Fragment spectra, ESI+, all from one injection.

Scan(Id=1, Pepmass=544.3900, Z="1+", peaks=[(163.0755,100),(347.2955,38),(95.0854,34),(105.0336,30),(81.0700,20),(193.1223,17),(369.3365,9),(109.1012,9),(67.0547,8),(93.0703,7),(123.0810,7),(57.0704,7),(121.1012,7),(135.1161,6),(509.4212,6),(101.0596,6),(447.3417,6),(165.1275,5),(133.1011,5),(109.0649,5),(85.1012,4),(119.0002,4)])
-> By mass alone: 133.1011 C10H13+, 123.0810 C8H11O+, 121.1012 C9H13+, 109.1012 C8H13+, 95.0854 C7H11+, 93.0703 C7H9+, 81.0700 C6H9+, 67.0547 C5H7+, 57.0704 C4H9+. Tentative formulas, best first: C35H50N3O2+, score 0.08. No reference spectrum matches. tR 6.0 min.

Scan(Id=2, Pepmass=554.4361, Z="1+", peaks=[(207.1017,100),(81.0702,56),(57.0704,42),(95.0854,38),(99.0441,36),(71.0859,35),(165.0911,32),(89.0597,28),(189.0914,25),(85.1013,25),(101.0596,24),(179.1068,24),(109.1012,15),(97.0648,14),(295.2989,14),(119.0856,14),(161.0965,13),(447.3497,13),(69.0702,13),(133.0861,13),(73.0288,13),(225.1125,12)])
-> By mass alone: 119.0856 C9H11+, 109.1012 C8H13+, 95.0854 C7H11+, 89.0597 C4H9O2+, 85.1013 C6H13+, 81.0702 C6H9+, 73.0288 C3H5O2+, 71.0859 C5H11+, 69.0702 C5H9+, 57.0704 C4H9+. Possible markers: 89.0597 (polyethylene glycol unit). Formula: undetermined. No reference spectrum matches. tR 6.3 min.

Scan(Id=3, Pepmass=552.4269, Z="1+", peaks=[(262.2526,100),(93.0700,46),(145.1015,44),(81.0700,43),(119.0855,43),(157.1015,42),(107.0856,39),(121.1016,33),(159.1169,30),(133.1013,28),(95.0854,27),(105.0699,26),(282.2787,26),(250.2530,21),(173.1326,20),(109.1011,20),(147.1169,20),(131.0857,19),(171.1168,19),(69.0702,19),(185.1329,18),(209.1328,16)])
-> Tentative formulas, best first: C32H58NO6+, score 0.70. If right, neutral C32H54O6, [M+NH4]+. Under C32H58NO6+: fragment formulas: 282.2787 C18H36NO+, 262.2526 C18H32N+, 250.2530 C17H32N+, 209.1328 C16H17+, 185.1329 C14H17+, 173.1326 C13H17+, 171.1168 C13H15+, 159.1169 C12H15+, 157.1015 C12H13+, 147.1169 C11H15+, 145.1015 C11H13+, 133.1013 C10H13+, 131.0857 C10H11+, 121.1016 C9H13+, 119.0855 C9H11+, 109.1011 C8H13+, 107.0856 C8H11+, 105.0699 C8H9+, 95.0854 C7H11+, 93.0700 C7H9+, 81.0700 C6H9+, 69.0702 C5H9+. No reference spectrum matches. tR 6.2 min.

Scan(Id=4, Pepmass=261.2220, Z="1+", peaks=[(261.2213,100,"precursor"),(243.2108,40,"C18H27+ (H2O lost)"),(81.0701,23,"C6H9+"),(121.1013,21,"C9H13+"),(95.0856,20,"C7H11+"),(135.1168,19,"C10H15+"),(67.0546,17,"C5H7+"),(109.1013,17,"C8H13+"),(149.1325,14,"C11H17+"),(93.0699,14,"C7H9+"),(147.1171,14,"C11H15+"),(107.0856,12,"C8H11+"),(145.1014,11,"C11H13+"),(233.2261,10,"C17H29+ (CO lost)"),(161.1327,10,"C12H17+"),(163.1480,9,"C12H19+ (C6H10O lost)"),(159.1172,9,"C12H15+"),(173.1329,9,"C13H17+ (C5H12O lost)"),(79.0545,8,"C6H7+"),(163.1116,8,"C11H15O+ (C7H14 lost)"),(57.0704,8,"C4H9+"),(244.2148,8)])
-> A weak lead: FA 18:3, C18H30O2, [M+H-H2O]+. tR 4.6 min.

Scan(Id=5, Pepmass=488.3398, Z="1+", peaks=[(85.0286,100,"C4H5O2+"),(488.3380,29,"precursor"),(60.0812,12,"C3H10N+"),(95.0855,12,"C7H11+"),(145.0498,12,"C6H9O4+"),(125.0962,11,"C8H13O+"),(81.0700,10,"C6H9+"),(107.0856,9,"C8H11+"),(93.0699,9,"C7H9+"),(149.0599,8,"C9H9O2+"),(67.0547,8,"C5H7+"),(109.1010,8,"C8H13+"),(105.0336,7,"C7H5O+"),(163.0752,7,"C10H11O2+"),(119.0855,7,"C9H11+"),(97.1013,7,"C7H13+"),(69.0703,6,"C5H9+"),(83.0856,6,"C6H11+"),(133.1014,6,"C10H13+"),(144.1015,6,"C7H14NO2+"),(105.0698,5,"C8H9+"),(123.0805,5,"C8H11O+")])
-> A weak lead: CAR 22:6;O, C29H45NO5, [M+H]+. tR 3.8 min.

Scan(Id=6, Pepmass=283.1072, Z="1+", peaks=[(241.0972,100,"C14H13N2O2+ (C2H2O lost)"),(283.1072,62,"precursor"),(242.1035,41),(225.0793,18,"C14H11NO2+•"),(255.1126,16,"C15H15N2O2+ (CO lost)"),(213.1020,15,"C13H13N2O+ (C3H2O2 lost)"),(226.0739,14,"C13H10N2O2+•"),(256.1198,12),(240.0891,11,"C14H12N2O2+•"),(227.0815,7,"C13H11N2O2+ (C3H4O lost)"),(227.1178,7,"C14H15N2O+ (C2O2 lost)"),(229.0969,6,"C13H13N2O2+ (C3H2O lost)"),(89.0598,5)])
-> Best ion formula, uncertain: C16H15N2O3+. This scan alone may not settle the call. tR 5.6 min.

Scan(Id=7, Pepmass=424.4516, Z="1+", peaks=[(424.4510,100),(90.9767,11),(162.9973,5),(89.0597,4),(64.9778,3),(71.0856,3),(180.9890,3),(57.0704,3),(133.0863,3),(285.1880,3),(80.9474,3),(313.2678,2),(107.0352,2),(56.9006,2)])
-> By mass alone: 133.0863 C6H13O3+, 89.0597 C4H9O2+, 71.0856 C5H11+, 57.0704 C4H9+. Possible markers: 133.0863 (polyethylene glycol unit), 89.0597 (polyethylene glycol unit). Formula: undetermined. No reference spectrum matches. tR 7.0 min.

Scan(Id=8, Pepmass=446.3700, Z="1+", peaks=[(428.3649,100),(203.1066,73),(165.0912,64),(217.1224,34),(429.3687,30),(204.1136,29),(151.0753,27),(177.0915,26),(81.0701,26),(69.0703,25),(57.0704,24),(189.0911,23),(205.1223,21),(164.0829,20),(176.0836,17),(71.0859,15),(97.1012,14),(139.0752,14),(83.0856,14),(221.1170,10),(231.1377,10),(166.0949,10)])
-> By mass alone: 97.1012 C7H13+, 83.0856 C6H11+, 81.0701 C6H9+, 71.0859 C5H11+, 69.0703 C5H9+, 57.0704 C4H9+. Formula: undetermined. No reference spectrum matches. tR 6.2 min.

Scan(Id=9, Pepmass=758.5800, Z="1+", peaks=[(227.1279,100,"C12H19O4+"),(125.0963,53,"C8H13O+"),(97.1014,51,"C7H13+"),(189.1122,44,"C9H17O4+"),(59.0497,29,"C3H7O+"),(415.2329,29,"C21H35O8+"),(397.2219,24,"C21H33O7+"),(83.0857,17,"C6H11+"),(67.0547,15,"C5H7+"),(553.4537,12),(228.1313,9),(95.0856,9,"C7H11+"),(107.0857,9,"C8H11+"),(81.0701,9,"C6H9+"),(55.0548,8,"C4H7+"),(57.0704,8,"C4H9+"),(245.1383,7,"C12H21O5+"),(153.0909,7,"C9H13O2+"),(171.1011,7,"C9H15O3+"),(93.0697,6,"C7H9+"),(554.4535,6),(117.0907,5,"C6H13O2+")])
-> C42H80NO10+; most likely C42H76O10 as [M+NH4]+. No structure assigned. tR 6.2 min.

Scan(Id=10, Pepmass=255.2300, Z="1+", peaks=[(190.0009,100),(57.0704,73,"C4H9+"),(71.0859,59,"C5H11+"),(95.0856,48,"C7H11+"),(85.1014,38,"C6H13+"),(83.0857,38,"C6H11+"),(188.0005,36),(81.0702,34,"C6H9+"),(69.0703,28,"C5H9+"),(109.1011,26,"C8H13+"),(191.9960,26),(97.1012,26,"C7H13+"),(67.0547,21,"C5H7+"),(219.2111,20,"C16H27+ (2 H2O lost)"),(164.9846,18),(157.9750,16),(135.1170,16,"C10H15+"),(121.1012,14,"C9H13+"),(107.0856,14,"C8H11+"),(166.9850,13),(123.1171,12,"C9H15+"),(158.9827,12)])
-> Best ion formula, uncertain: C16H31O2+. This scan alone may not settle the call. tR 5.0 min.

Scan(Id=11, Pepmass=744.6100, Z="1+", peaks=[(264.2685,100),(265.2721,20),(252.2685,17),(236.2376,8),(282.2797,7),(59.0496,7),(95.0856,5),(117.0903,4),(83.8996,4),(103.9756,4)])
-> By mass alone: 59.0496 C3H7O+. Tentative formulas, best first: C46H82NO6+, score 0.18. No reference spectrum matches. tR 6.6 min.

Scan(Id=12, Pepmass=440.3500, Z="1+", peaks=[(99.0805,100,"C6H11O+"),(98.0965,86,"C6H12N+"),(213.1235,81,"C10H17N2O3+"),(116.1071,72,"C6H14NO+"),(87.0554,36,"C3H7N2O+"),(95.0856,18,"C7H11+"),(57.0704,16,"C4H9+"),(71.0859,15,"C5H11+"),(109.1013,13,"C8H13+"),(81.0701,13,"C6H9+"),(69.0703,10,"C5H9+"),(89.0598,10),(83.0857,9,"C6H11+"),(85.1014,9,"C6H13+"),(214.1268,9),(97.1014,8,"C7H13+"),(423.3236,7,"C24H43N2O4+ (NH3 lost)"),(62.0605,7,"C2H8NO+"),(67.0547,6,"C5H7+"),(325.2482,6,"C18H33N2O3+"),(93.0700,6,"C7H9+"),(107.0856,6,"C8H11+")])
-> Best ion formula, uncertain: C24H46N3O4+. tR 4.1 min.
Chance of each structure for C24H45N3O4 [M+H]+: 0.13 N1-((S)-5-oxohexan-2-yl)-2-tetradecanamidosuccinamide, CCCCCCCCCCCCCC(=O)NC(CC(N)=O)C(=O)NC(C)CCC(C)=O; 0.87 not listed

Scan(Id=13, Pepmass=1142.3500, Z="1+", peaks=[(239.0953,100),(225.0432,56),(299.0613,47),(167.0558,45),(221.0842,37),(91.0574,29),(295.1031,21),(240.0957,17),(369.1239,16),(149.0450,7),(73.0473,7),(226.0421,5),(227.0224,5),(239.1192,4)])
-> Reads as siloxane background ion. tR 7.6 min.

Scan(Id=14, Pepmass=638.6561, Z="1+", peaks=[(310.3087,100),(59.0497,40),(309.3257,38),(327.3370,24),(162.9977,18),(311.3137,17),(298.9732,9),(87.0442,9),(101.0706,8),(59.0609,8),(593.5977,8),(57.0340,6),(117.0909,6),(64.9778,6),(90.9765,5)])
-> By mass alone: 101.0706 C4H9N2O+, 87.0442 C4H7O2+, 59.0609 C2H7N2+, 59.0497 C3H7O+, 57.0340 C3H5O+. Tentative formulas, best first: C40H84N3O2+, score 0.11. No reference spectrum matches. tR 7.1 min.

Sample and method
Source: Homo sapiens
Instrument: Q Exactive
Sample: extract: ethanol-water (9:1); material: feces; method: C18 reverse phase, positive ESI, Q Exactive; time: day 5
Repository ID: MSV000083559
